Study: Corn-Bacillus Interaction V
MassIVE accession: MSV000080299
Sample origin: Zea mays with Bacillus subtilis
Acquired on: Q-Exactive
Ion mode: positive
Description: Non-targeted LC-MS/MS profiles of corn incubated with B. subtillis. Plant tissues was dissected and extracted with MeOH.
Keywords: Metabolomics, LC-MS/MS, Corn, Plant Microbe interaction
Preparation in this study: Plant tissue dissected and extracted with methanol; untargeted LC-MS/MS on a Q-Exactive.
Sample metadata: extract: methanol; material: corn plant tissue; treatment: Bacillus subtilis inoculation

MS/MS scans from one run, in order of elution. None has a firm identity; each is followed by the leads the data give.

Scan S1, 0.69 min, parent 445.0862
INTENSE (above 30% of base peak): 161.021 [C7H6NaO3+], 234.037 [C9H9NNaO5+]
MODERATE (5-30%): 162.027, 234.016, 235.041, 240.022, 266.139
FAINT (below 5%): 139.124
Annotation: Best ion formula, uncertain: C18H18N2NaO10+. A better scan would help confirm this. (p = 0.86)

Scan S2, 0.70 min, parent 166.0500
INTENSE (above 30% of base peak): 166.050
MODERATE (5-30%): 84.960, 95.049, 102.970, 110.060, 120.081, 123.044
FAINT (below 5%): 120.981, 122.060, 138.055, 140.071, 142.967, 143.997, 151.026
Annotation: Reads as calcium adduct ion (CaC2H12N3O3+). (p = 0.59)

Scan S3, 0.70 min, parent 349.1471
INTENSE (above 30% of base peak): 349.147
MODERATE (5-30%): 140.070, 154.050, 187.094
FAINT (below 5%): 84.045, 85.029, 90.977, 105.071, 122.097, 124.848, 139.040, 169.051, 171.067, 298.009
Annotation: Best ion formula, uncertain: C13H26NaO9+. A better scan would help confirm this.
